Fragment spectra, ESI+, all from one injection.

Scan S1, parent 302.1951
302.1944,21[C15H28NO5+ (precursor)] 204.9220,6 186.9128,8 164.9309,4 128.1071,8[C7H14NO+]
123.1161,42[C9H15+] 103.0942,5 102.0912,100[C5H12NO+] 84.0814,5[C5H10N+] 81.0699,9[C6H9+]
Which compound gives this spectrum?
Tentatively CC1(C)CC(OC(=O)CCC(=O)O)CC(C)(C)N1CCO (C15H27NO5, [M+H]+). (p = 0.65). Retention time: 0.3 min.
Structure candidates for C15H27NO5 [M+H]+, most likely first: CC1(C)CC(OC(=O)CCC(=O)O)CC(C)(C)N1CCO, p=0.65; CC1(C)CC(O)CC(C)(C)N1CCOC(=O)CCC(=O)O, p=0.05; CCON1C(C)(C)CC(OC(=O)CCC(=O)O)CC1(C)C, p=0.04; CC(O)N1C(C)(C)CC(OC(=O)CCC(=O)O)CC1(C)C, p=0.03; other, p=0.23

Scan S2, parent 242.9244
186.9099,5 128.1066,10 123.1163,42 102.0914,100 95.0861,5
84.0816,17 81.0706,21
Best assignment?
No confident match or formula. Retention time: 0.3 min.

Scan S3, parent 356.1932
356.1935,100[C18H27N3NaO3+ (precursor)] 272.1432,6 271.1411,39[C14H20N2NaO2+ (C4H7NO lost)] 244.1210,2 164.1070,7[C10H14NO+]
Which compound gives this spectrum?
Ion C18H27N3NaO3+, likely [M+Na]+ of C18H27N3O3; structure open. Another ion of the same compound would help confirm this. (p = 0.82). Retention time: 3.0 min.

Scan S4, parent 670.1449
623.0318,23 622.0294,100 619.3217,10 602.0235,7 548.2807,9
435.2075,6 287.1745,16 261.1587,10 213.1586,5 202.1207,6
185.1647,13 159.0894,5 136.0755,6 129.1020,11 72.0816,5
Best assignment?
Low-mass fragments fit 136.0755 C8H10NO+, 129.1020 C6H13N2O+. Retention time: 3.5 min.

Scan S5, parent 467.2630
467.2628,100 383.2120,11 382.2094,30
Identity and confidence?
Ion C24H36N4NaO4+, likely [M+Na]+ of C24H36N4O4; structure open. (p = 0.80). Retention time: 3.3 min.
Structure candidates for C24H36N4O4 [M+Na]+, most likely first: CC(C)NC(=O)N1CCC(CC(=O)O)C(CCN2CC3CC(C2)c2cccc(=O)n2C3)C1, p=0.14; CCCNC(=O)N(C)CC1Oc2ncc(C3=CCCC3)cc2C(=O)N(C(C)CO)CC1C, p=0.06; other, p=0.80

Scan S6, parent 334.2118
249.1558,5 165.1100,17 164.1064,100[C10H14NO+] 136.1126,6[C9H14N+] 136.0751,4[C8H10NO+]
124.0752,67[C7H10NO+] 98.0598,4[C5H8NO+] 96.0815,5 86.0608,5[C4H8NO+]
Which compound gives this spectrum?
Ion C18H28N3O3+, likely [M+H]+ of C18H27N3O3; structure open. (p = 0.89). Retention time: 3.0 min.
Structure candidates for C18H27N3O3 [M+H]+, most likely first: O=C1CCCN1C=CCC(CCN1CCCC1=O)N1CCCC1=O (in silico), p=0.07; O=C1CCCN1C1CC(N2CCCC2=O)CC(N2CCCC2=O)C1 (in silico), p=0.03; other, p=0.90

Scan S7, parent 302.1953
302.1956,22[C15H28NO5+ (precursor)] 128.1065,9[C7H14NO+] 123.1161,46[C9H15+] 103.0934,5 102.0912,100[C5H12NO+]
95.0866,5 84.0813,8[C5H10N+] 81.0708,15
Identity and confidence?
Tentatively CC1(C)CC(OC(=O)CCC(=O)O)CC(C)(C)N1CCO (C15H27NO5, [M+H]+). (p = 0.65). Retention time: 0.8 min.
Structure candidates for C15H27NO5 [M+H]+, most likely first: CC1(C)CC(OC(=O)CCC(=O)O)CC(C)(C)N1CCO, p=0.65; CC1(C)CC(O)CC(C)(C)N1CCOC(=O)CCC(=O)O, p=0.05; CCON1C(C)(C)CC(OC(=O)CCC(=O)O)CC1(C)C, p=0.04; CC(O)N1C(C)(C)CC(OC(=O)CCC(=O)O)CC1(C)C, p=0.03; other, p=0.23

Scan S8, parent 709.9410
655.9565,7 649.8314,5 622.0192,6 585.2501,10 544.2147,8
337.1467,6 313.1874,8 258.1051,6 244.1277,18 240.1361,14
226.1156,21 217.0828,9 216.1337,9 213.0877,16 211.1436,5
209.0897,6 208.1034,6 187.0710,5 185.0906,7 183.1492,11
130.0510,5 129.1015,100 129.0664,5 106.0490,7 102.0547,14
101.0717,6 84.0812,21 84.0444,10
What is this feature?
Low-mass fragments fit 106.0490 C3H8NO3+, 102.0547 C4H8NO2+, 84.0812 C5H10N+, 84.0444 C4H6NO+. Retention time: 3.0 min.

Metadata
Organism or sample type: Mus musculus
Instrument: impact
Preparation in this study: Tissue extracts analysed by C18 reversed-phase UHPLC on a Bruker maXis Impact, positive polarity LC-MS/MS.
Treatment: Candida colonization
Method: C18 RP-UHPLC positive maXis Impact
Material: vagina
